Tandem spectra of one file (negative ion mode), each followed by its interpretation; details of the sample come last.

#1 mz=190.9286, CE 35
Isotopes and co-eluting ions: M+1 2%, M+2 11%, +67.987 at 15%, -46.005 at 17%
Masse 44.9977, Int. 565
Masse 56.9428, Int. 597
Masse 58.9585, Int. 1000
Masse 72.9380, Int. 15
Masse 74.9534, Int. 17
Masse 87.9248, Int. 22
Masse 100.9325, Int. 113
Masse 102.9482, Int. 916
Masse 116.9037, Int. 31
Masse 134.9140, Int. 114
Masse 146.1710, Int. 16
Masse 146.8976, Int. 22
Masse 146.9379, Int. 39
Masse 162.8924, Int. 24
Reads as inorganic or metal-containing ion. Retention time: 14.9 min.

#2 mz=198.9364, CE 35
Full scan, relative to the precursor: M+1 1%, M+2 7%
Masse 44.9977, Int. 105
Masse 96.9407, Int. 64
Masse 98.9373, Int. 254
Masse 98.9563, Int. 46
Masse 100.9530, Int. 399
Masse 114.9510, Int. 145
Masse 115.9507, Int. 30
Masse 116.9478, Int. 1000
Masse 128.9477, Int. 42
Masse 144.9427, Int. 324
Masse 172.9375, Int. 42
Reads as inorganic or metal-containing ion. Retention time: 14.9 min.

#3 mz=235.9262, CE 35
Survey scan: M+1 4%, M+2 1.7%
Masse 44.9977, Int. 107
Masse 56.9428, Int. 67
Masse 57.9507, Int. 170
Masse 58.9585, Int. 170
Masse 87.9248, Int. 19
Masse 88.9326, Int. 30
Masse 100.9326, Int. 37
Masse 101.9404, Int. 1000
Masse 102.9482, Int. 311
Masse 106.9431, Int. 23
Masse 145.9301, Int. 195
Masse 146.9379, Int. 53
Reads as inorganic or metal-containing ion. Retention time: 14.9 min.

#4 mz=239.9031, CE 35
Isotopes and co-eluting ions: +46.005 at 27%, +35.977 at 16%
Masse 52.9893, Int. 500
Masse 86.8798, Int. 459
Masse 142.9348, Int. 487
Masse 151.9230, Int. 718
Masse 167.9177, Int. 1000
Reads as inorganic or metal-containing ion. Retention time: 14.9 min.

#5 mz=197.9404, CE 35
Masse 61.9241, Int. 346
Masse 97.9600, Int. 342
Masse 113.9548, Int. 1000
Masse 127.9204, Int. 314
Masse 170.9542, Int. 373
Reads as inorganic or metal-containing ion. Retention time: 14.9 min.

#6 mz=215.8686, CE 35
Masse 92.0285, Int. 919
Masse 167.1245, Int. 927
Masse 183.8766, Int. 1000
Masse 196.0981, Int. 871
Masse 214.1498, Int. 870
Reads as inorganic or metal-containing ion. A better scan would help confirm this. Retention time: 14.9 min.

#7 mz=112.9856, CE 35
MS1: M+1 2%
Masse 41.9981, Int. 21
Masse 44.9977, Int. 237
Masse 68.9953, Int. 1000 "CF3- (CO2 lost)"
Masse 112.9850, Int. 12 "C2F3O2- (precursor)"
Likely Trifluoroacetic acid, O=C(O)C(F)(F)F (C2HF3O2, [M-H]-). Likely class: Carboxylic acids and derivatives. Retention time: 14.9 min.
Chance of each structure for C2HF3O2 [M-H]-: Trifluoroacetic acid, O=C(O)C(F)(F)F: 0.81 | other: 0.19

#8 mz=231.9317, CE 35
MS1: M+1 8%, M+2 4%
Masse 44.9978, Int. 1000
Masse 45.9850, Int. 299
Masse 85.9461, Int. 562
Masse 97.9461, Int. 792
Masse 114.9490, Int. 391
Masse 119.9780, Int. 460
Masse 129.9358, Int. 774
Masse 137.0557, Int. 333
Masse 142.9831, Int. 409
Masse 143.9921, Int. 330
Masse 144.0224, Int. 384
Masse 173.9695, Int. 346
Reads as inorganic or metal-containing ion. Retention time: 14.9 min.

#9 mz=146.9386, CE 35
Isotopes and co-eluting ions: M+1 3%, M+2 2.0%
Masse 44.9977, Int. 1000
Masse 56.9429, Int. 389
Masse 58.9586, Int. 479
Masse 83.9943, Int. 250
Reads as inorganic or metal-containing ion. Retention time: 14.9 min.

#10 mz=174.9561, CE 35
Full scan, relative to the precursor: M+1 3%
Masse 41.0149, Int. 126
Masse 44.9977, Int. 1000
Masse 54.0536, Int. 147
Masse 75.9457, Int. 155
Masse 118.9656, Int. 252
Reads as inorganic or metal-containing ion. A better scan would help confirm this. Retention time: 14.9 min.

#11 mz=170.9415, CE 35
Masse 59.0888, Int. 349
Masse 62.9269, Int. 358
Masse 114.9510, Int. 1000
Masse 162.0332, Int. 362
Reads as inorganic or metal-containing ion. A better scan would help confirm this. The spectrum may be mixed. Retention time: 14.9 min.

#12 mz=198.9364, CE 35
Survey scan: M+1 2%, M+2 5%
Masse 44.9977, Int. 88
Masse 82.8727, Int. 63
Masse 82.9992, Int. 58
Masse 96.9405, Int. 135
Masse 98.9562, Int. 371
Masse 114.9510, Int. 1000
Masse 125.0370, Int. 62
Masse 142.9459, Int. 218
Reads as inorganic or metal-containing ion. Retention time: 14.9 min.

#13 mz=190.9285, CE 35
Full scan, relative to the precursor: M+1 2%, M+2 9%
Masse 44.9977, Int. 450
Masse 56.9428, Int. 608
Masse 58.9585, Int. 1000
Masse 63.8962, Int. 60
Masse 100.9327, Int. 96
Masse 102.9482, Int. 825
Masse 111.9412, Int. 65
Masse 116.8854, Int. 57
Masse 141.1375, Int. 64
Reads as inorganic or metal-containing ion. Retention time: 14.9 min.

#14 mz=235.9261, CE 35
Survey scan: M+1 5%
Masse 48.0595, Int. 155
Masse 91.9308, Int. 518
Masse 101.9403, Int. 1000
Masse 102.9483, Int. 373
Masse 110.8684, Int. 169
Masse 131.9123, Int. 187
Reads as inorganic or metal-containing ion. Retention time: 15.0 min.

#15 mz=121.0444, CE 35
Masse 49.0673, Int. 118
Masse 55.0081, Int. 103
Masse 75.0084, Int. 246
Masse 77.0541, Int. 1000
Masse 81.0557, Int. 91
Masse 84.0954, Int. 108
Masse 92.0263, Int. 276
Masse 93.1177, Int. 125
Precursor loses CO2 to 77.0541. The spectrum may be mixed. Retention time: 15.0 min.

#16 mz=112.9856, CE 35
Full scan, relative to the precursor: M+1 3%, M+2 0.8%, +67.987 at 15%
Masse 41.0029, Int. 11
Masse 41.9981, Int. 17
Masse 44.9977, Int. 372
Masse 68.9953, Int. 1000 "CF3- (CO2 lost)"
Masse 112.9848, Int. 14 "C2F3O2- (precursor)"
Likely Trifluoroacetic acid, O=C(O)C(F)(F)F (C2HF3O2, [M-H]-). Likely class: Carboxylic acids and derivatives. Retention time: 15.0 min.
Chance of each structure for C2HF3O2 [M-H]-: Trifluoroacetic acid, O=C(O)C(F)(F)F: 0.81 | other: 0.19

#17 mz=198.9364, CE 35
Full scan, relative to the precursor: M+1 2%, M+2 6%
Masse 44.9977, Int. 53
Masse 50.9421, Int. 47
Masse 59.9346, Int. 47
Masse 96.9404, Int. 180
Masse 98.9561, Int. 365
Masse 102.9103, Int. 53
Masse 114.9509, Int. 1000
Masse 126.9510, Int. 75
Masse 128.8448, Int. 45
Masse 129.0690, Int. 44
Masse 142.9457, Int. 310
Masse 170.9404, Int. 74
Reads as inorganic or metal-containing ion. Retention time: 15.0 min.

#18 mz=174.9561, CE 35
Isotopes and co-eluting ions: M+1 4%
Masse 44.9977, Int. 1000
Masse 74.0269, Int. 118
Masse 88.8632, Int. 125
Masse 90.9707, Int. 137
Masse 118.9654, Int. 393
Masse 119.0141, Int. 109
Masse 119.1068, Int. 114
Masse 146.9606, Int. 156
Reads as inorganic or metal-containing ion. Retention time: 15.0 min.

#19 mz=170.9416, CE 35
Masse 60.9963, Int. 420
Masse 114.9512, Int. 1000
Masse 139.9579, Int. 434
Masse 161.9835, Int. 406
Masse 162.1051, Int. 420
Reads as inorganic or metal-containing ion. Retention time: 15.0 min.

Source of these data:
Sample origin: Homo sapiens
MS platform: Thermo Orbitrap Fusion Lumos Tribrid
Method: reversed-phase negative
Treatment: CD19 CAR T cell therapy
Material: bone marrow serum
Time: day 28 after CAR T infusion
Clinical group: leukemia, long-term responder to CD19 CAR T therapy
This injection: sample source: Bone marrow serum
Data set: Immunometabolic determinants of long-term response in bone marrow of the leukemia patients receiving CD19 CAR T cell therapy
